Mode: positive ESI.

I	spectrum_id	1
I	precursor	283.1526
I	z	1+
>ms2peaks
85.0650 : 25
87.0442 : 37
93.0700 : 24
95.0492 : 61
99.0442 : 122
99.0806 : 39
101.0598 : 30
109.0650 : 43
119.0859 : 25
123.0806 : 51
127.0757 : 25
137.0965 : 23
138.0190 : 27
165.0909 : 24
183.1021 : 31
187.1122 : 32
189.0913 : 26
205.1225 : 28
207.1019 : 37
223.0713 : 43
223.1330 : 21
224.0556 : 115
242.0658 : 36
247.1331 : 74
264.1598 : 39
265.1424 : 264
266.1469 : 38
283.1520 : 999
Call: Precursor loses H2O to 265.1424. By mass alone: 137.0965 C9H13O+, 127.0757 C7H11O2+, 123.0806 C8H11O+, 119.0859 C9H11+, 109.0650 C7H9O+, 101.0598 C5H9O2+, 99.0806 C6H11O+, 99.0442 C5H7O2+, 95.0492 C6H7O+, 93.0700 C7H9+, 87.0442 C4H7O2+, 85.0650 C5H9O+. Formula: undetermined. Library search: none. Retention 2.5 min.

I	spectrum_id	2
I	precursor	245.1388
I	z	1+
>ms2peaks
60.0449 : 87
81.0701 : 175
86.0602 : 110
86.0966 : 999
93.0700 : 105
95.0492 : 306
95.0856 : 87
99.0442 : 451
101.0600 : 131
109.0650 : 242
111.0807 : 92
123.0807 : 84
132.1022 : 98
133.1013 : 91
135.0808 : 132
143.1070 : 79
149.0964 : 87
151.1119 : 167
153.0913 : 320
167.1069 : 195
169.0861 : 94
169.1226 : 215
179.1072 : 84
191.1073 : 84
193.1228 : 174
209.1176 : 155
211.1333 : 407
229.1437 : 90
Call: Precursor loses 2 H2O to 209.1176. By mass alone: 169.1226 C10H17O2+, 151.1119 C10H15O+, 143.1070 C8H15O2+, 123.0807 C8H11O+, 111.0807 C7H11O+, 109.0650 C7H9O+, 101.0600 C5H9O2+, 99.0442 C5H7O2+, 95.0856 C7H11+, 95.0492 C6H7O+, 93.0700 C7H9+, 86.0966 C5H12N+, 86.0602 C4H8NO+, 81.0701 C6H9+, 60.0449 C2H6NO+. Commonly read as 86.0966 (leucine or isoleucine immonium), though other structures fit. Formula: undetermined. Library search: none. Retention 2.4 min.

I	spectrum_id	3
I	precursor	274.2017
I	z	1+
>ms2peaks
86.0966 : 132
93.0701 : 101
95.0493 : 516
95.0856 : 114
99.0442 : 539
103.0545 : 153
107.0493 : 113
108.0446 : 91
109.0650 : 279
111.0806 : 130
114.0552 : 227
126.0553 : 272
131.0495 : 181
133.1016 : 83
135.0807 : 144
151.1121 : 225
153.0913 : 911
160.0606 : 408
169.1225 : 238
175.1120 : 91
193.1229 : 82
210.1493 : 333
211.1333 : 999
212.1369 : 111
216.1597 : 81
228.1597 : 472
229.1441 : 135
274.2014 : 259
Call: Tentative composition C14H28NO4+. Retention 2.3 min.
Annotated peaks: 274.2014 precursor; 229.1441 C12H21O4+; 228.1597 C12H22NO3+; 216.1597 C11H22NO3+; 211.1333 C12H19O3+; 210.1493 C12H20NO2+; 193.1229 C12H17O2+; 175.1120 C12H15O+; 169.1225 C10H17O2+; 160.0606 C6H10NO4+; 135.0807 C9H11O+; 133.1016 C10H13+; 131.0495 C9H7O+; 111.0806 C7H11O+; 109.0650 C7H9O+; 107.0493 C7H7O+; 103.0545 C8H7+; 99.0442 C5H7O2+; 95.0856 C7H11+; 95.0493 C6H7O+; 93.0701 C7H9+

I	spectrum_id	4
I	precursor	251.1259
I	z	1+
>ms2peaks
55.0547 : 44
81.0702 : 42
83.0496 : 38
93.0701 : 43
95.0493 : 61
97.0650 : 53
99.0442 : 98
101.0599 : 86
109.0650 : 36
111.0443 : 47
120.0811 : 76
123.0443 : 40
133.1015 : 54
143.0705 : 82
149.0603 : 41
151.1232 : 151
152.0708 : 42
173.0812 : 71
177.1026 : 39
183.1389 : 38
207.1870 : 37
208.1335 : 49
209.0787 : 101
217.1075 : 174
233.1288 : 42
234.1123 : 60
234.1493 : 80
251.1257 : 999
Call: Precursor loses C3H6 to 209.0787. By mass alone: 143.0705 C7H11O3+, 120.0811 C8H10N+, 111.0443 C6H7O2+, 109.0650 C7H9O+, 101.0599 C5H9O2+, 99.0442 C5H7O2+, 97.0650 C6H9O+, 95.0493 C6H7O+, 93.0701 C7H9+, 83.0496 C5H7O+, 81.0702 C6H9+, 55.0547 C4H7+. Commonly read as 120.0811 (phenylalanine immonium), though other structures fit. Formula: undetermined. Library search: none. Retention 2.3 min.

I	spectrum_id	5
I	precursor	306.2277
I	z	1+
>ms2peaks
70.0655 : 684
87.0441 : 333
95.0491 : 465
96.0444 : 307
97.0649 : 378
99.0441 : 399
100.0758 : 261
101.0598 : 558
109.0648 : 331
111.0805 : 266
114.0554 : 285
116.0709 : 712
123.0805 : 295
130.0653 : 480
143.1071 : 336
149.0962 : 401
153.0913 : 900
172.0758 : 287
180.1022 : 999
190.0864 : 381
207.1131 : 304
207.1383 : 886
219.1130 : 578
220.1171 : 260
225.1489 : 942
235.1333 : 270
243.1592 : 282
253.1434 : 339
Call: Tentative composition C15H32NO5+. This scan alone may not settle the call. Retention 2.2 min.
Annotated peaks: 243.1592 C13H23O4+; 225.1489 C13H21O3+; 207.1383 C13H19O2+; 153.0913 C9H13O2+; 149.0962 C10H13O+; 143.1071 C8H15O2+; 123.0805 C8H11O+; 111.0805 C7H11O+; 109.0648 C7H9O+; 101.0598 C5H9O2+; 99.0441 C5H7O2+; 97.0649 C6H9O+; 95.0491 C6H7O+; 87.0441 C4H7O2+

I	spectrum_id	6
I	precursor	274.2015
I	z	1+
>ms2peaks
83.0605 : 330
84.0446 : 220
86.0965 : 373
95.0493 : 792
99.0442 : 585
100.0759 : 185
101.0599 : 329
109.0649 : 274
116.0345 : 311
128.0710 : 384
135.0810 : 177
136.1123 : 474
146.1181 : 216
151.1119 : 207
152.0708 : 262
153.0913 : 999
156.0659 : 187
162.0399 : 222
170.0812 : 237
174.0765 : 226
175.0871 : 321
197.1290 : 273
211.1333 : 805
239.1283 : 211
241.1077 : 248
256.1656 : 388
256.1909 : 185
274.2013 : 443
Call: Tentative composition C14H28NO4+. Retention 2.1 min.
Annotated peaks: 274.2013 precursor; 256.1909 C14H26NO3+; 211.1333 C12H19O3+; 174.0765 C7H12NO4+; 146.1181 C7H16NO2+; 136.1123 C9H14N+; 135.0810 C9H11O+; 128.0710 C6H10NO2+; 116.0345 C4H6NO3+; 109.0649 C7H9O+; 101.0599 C5H9O2+; 100.0759 C5H10NO+; 99.0442 C5H7O2+; 95.0493 C6H7O+; 86.0965 C5H12N+; 84.0446 C4H6NO+

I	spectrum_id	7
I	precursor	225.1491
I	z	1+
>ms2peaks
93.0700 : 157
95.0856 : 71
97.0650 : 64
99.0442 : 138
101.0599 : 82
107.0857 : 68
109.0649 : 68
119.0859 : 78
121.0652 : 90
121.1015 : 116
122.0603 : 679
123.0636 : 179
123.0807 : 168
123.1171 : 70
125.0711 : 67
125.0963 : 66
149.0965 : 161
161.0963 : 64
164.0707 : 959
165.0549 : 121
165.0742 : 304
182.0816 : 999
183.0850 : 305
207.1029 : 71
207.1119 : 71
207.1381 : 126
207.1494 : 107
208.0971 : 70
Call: C13H21O3+; most likely C13H20O3 as [M+H]+. No structure assigned. Much of the strong signal is not assigned to this ion. Retention 2.4 min.

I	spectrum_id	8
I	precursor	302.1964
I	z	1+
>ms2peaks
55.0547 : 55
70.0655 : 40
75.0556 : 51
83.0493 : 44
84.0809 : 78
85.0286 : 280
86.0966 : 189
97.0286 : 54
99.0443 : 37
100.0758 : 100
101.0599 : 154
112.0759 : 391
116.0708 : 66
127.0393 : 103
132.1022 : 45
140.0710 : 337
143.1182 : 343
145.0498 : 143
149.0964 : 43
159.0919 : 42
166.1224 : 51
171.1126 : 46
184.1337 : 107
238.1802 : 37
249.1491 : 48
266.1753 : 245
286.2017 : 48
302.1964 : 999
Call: Tentative composition C15H28NO5+. This scan alone may not settle the call. Retention 2.6 min.
Annotated peaks: 302.1964 precursor; 266.1753 C15H24NO3+; 249.1491 C15H21O3+; 238.1802 C14H24NO2+; 184.1337 C10H18NO2+; 166.1224 C10H16NO+; 149.0964 C10H13O+; 145.0498 C6H9O4+; 127.0393 C6H7O3+; 101.0599 C5H9O2+; 99.0443 C5H7O2+; 97.0286 C5H5O2+; 85.0286 C4H5O2+; 83.0493 C5H7O+; 55.0547 C4H7+

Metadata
Organism: Homo sapiens
Acquired on: Q Exactive
Study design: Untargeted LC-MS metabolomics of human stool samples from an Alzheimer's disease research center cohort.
Sample metadata: material: stool
Title: U19 Stanford ADRC Samples
MassIVE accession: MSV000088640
